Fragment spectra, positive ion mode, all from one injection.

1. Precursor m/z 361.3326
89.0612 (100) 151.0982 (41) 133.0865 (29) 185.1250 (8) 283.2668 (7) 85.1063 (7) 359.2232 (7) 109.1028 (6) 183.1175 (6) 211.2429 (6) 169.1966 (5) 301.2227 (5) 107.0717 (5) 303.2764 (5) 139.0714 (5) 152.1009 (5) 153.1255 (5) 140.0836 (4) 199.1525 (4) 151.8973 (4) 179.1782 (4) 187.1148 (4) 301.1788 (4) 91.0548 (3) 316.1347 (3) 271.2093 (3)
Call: Likely 2-[2-(2-pentadecoxyethoxy)ethoxy]ethanol, CCCCCCCCCCCCCCCOCCOCCOCCO or a close isomer (C21H44O4, [M+H]+). Likely class: Organooxygen compounds. Elutes at 6.6 min.
Annotated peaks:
m/z 107.0717 C4H11O3+
m/z 109.1028 C8H13+
m/z 151.0982 C6H15O4+
m/z 169.1966 C12H25+
m/z 211.2429 C15H31+
m/z 283.2668 C18H35O2+ (loss of C3H10O2)
Chance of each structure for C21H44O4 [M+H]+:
0.71 2-[2-(2-pentadecoxyethoxy)ethoxy]ethanol, CCCCCCCCCCCCCCCOCCOCCOCCO
0.29 other

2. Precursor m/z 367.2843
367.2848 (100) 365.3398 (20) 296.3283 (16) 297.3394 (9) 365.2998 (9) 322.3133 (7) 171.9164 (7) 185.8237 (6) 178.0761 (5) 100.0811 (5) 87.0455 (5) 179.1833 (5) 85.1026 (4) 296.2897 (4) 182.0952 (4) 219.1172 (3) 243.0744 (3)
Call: Tentative composition C20H40NaO4+. This ion alone may not settle the call. Elutes at 6.6 min.

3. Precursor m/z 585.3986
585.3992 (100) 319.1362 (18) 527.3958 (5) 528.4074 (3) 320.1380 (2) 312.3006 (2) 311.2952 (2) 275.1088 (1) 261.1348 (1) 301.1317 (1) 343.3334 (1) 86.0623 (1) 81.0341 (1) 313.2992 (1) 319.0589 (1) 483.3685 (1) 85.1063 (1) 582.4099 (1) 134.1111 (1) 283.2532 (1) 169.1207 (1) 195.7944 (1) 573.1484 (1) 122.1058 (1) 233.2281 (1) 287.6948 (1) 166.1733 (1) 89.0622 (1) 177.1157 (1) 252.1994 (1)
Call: The ion is C30H58NaO9+. Elutes at 6.9 min.

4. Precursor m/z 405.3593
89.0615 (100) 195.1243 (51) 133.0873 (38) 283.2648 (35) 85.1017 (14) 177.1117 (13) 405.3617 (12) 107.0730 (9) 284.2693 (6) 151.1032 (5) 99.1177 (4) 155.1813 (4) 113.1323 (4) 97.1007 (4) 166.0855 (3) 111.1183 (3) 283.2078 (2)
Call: [M+H]+ of C23H48O5; a weak lead is 2-[2-[2-(2-pentadecoxyethoxy)ethoxy]ethoxy]ethanol, CCCCCCCCCCCCCCCOCCOCCOCCOCCO or something close to it. Likely class: Organooxygen compounds. Elutes at 6.5 min.
Annotated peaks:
m/z 85.1017 C6H13+
m/z 99.1177 C7H15+
m/z 155.1813 C11H23+
m/z 195.1243 C8H19O5+
m/z 405.3617 C23H49O5+ precursor
Chance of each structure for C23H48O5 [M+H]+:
0.67 2-[2-[2-(2-pentadecoxyethoxy)ethoxy]ethoxy]ethanol, CCCCCCCCCCCCCCCOCCOCCOCCOCCO
0.33 other

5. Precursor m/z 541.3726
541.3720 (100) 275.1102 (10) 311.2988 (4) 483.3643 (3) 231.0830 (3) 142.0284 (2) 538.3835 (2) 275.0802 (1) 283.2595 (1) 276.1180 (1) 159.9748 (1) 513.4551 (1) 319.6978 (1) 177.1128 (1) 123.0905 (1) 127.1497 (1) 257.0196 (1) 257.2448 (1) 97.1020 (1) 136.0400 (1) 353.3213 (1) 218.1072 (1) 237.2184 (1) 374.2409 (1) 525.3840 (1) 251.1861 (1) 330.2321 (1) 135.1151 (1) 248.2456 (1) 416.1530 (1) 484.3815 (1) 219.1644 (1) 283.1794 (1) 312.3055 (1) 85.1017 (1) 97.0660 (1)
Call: The ion is C28H54NaO8+. A better scan would help confirm this. Elutes at 7.0 min.

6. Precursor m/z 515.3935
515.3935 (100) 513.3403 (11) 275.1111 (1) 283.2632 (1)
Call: The ion is C27H56NaO7+. This ion alone may not settle the call. Elutes at 6.3 min.

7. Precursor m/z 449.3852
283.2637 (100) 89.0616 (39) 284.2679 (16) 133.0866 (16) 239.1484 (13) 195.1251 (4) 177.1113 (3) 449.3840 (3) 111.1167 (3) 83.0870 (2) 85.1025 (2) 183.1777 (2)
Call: The ion is C25H53O6+. A better scan would help confirm this. Much of the strong signal is not assigned to this ion. Elutes at 6.4 min.

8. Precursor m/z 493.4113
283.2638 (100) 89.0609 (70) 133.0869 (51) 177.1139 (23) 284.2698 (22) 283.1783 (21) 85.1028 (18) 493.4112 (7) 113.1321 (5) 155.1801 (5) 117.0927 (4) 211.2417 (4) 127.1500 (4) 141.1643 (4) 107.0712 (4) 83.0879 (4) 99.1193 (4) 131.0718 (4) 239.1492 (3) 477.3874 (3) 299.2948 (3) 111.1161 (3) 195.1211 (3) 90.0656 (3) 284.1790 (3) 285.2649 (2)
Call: Ion C27H57O7+, likely [M+H]+ of C27H56O7; structure open. Likely class: Organooxygen compounds. Elutes at 6.3 min.
Annotated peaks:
m/z 85.1028 C6H13+
m/z 117.0927 C6H13O2+
m/z 127.1500 C9H19+
m/z 141.1643 C10H21+
m/z 155.1801 C11H23+
m/z 283.1783 C12H27O7+
m/z 493.4112 C27H57O7+ precursor
Chance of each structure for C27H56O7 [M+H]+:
0.45 CCCCCCCCCCCCCCCOCCOCCOCCOCCOCCOCCO
0.55 other

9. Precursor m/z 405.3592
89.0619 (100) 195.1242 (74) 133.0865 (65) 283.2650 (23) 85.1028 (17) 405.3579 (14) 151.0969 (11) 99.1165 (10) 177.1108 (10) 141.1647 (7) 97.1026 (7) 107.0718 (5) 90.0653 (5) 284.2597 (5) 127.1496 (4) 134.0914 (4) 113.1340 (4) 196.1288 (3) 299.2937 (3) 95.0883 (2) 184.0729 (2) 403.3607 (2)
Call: The ion is C23H49O5+. Likely class: Organooxygen compounds. Elutes at 6.5 min.
Annotated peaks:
m/z 85.1028 C6H13+
m/z 97.1026 C7H13+
m/z 107.0718 C4H11O3+
m/z 127.1496 C9H19+
m/z 141.1647 C10H21+
m/z 151.0969 C6H15O4+
m/z 195.1242 C8H19O5+
m/z 405.3579 C23H49O5+ precursor

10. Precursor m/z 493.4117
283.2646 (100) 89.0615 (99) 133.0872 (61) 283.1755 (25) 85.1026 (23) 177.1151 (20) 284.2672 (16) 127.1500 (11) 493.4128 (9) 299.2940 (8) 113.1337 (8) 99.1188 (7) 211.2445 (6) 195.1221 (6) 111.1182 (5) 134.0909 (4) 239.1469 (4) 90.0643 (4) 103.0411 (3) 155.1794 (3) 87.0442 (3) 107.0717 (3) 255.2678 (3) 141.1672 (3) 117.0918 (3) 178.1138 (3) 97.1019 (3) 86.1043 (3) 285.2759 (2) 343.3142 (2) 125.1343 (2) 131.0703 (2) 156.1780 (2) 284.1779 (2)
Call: Ion C27H57O7+, likely [M+H]+ of C27H56O7; structure open. Likely class: Organooxygen compounds. Elutes at 6.3 min.
Annotated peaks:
m/z 85.1026 C6H13+
m/z 111.1182 C8H15+
m/z 113.1337 C8H17+
m/z 127.1500 C9H19+
m/z 211.2445 C15H31+
m/z 283.1755 C12H27O7+
m/z 493.4128 C27H57O7+ precursor
Chance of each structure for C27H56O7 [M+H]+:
0.45 CCCCCCCCCCCCCCCOCCOCCOCCOCCOCCOCCO
0.55 other

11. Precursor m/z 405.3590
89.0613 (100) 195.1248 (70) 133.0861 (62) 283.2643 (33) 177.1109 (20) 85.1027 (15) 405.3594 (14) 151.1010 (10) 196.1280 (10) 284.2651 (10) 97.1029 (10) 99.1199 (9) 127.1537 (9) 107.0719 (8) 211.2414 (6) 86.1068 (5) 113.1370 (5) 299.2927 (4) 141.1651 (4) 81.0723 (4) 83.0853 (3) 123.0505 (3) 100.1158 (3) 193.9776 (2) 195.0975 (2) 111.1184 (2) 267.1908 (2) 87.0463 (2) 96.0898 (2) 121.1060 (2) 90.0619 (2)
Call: [M+H]+ of C23H48O5; a weak lead is 2-[2-[2-(2-pentadecoxyethoxy)ethoxy]ethoxy]ethanol, CCCCCCCCCCCCCCCOCCOCCOCCOCCO or something close to it. Likely class: Organooxygen compounds. Elutes at 6.4 min.
Annotated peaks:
m/z 85.1027 C6H13+
m/z 97.1029 C7H13+
m/z 107.0719 C4H11O3+
m/z 195.1248 C8H19O5+
m/z 405.3594 C23H49O5+ precursor
Chance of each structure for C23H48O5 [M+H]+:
0.66 2-[2-[2-(2-pentadecoxyethoxy)ethoxy]ethoxy]ethanol, CCCCCCCCCCCCCCCOCCOCCOCCOCCO
0.34 other

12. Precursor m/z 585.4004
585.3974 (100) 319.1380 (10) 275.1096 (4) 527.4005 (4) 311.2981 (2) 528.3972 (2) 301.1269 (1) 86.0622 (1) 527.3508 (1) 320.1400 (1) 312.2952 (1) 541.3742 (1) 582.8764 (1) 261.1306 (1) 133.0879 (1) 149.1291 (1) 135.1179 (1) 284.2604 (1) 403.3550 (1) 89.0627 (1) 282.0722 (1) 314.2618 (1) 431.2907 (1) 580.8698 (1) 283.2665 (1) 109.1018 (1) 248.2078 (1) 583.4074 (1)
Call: By mass alone: 149.1291 C6H17N2O2+, 135.1179 C10H15+, 133.0879 C6H13O3+, 109.1018 C8H13+. Elutes at 6.9 min.

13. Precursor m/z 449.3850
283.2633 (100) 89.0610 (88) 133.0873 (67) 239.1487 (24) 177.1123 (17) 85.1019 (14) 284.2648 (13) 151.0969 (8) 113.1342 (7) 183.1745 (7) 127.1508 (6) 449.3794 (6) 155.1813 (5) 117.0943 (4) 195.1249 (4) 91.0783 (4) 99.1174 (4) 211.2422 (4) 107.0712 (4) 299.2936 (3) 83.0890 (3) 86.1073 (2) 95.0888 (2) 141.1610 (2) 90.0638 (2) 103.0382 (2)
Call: The ion is C25H53O6+. Likely class: Organooxygen compounds. Elutes at 6.4 min.
Annotated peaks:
m/z 85.1019 C6H13+
m/z 113.1342 C8H17+
m/z 151.0969 C6H15O4+
m/z 155.1813 C11H23+
m/z 195.1249 C8H19O5+

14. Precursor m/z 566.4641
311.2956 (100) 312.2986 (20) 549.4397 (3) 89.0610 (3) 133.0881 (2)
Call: Likely CCCCCCCCCCCCCCCCCC(=O)OCCOCCOCCOCCOCCOCCO or a close isomer (C30H60O8, [M+NH4]+). Likely class: Fatty Acyls. Elutes at 7.0 min.
Annotated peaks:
m/z 311.2956 C20H39O2+
Chance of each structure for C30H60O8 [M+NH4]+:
0.72 CCCCCCCCCCCCCCCCCC(=O)OCCOCCOCCOCCOCCOCCO
0.28 other

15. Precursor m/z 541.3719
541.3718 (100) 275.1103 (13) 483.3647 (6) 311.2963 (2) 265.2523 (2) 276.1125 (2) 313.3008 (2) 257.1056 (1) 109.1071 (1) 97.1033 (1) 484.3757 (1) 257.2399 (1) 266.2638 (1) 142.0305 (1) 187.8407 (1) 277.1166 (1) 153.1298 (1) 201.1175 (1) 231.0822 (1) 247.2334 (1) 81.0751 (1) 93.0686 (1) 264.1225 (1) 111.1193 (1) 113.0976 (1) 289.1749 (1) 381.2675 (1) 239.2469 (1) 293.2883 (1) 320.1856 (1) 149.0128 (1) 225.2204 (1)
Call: The ion is C28H54NaO8+. Elutes at 7.0 min.

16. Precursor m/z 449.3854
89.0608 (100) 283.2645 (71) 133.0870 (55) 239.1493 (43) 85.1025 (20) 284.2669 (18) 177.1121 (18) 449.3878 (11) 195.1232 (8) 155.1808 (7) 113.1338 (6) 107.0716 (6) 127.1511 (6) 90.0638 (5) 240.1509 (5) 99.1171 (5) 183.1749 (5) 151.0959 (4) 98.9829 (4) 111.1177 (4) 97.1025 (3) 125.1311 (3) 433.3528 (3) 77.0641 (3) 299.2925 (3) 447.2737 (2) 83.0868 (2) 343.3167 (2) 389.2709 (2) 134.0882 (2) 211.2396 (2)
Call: [M+H]+ of C25H52O6; a weak lead is CCCCCCCCCCCCCCCOCCOCCOCCOCCOCCO or something close to it. Likely class: Organooxygen compounds. Elutes at 6.4 min.
Annotated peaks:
m/z 85.1025 C6H13+
m/z 99.1171 C7H15+
m/z 107.0716 C4H11O3+
m/z 111.1177 C8H15+
m/z 113.1338 C8H17+
m/z 155.1808 C11H23+
m/z 183.1749 C12H23O+
m/z 195.1232 C8H19O5+
m/z 239.1493 C10H23O6+
m/z 449.3878 C25H53O6+ precursor
Chance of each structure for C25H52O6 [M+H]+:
0.52 CCCCCCCCCCCCCCCOCCOCCOCCOCCOCCO
0.48 other

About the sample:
Source: Homo sapiens
MS platform: maXis
Preparation in this study: Swab heads extracted with 90% ethanol, sonicated, dried and resuspended; RP-HPLC (Kinetex C18) with Bruker Impact HD qTOF, positive ESI, data-dependent MS/MS, 13 min gradient.
Study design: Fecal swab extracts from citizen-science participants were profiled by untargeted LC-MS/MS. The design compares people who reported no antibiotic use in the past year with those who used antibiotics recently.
Sample metadata: method: RP C18 LC-MS/MS positive, maXis qTOF; material: feces (swab extract); extract: 90% ethanol
Title: AMG 500 antibiotics 09222016
Accession: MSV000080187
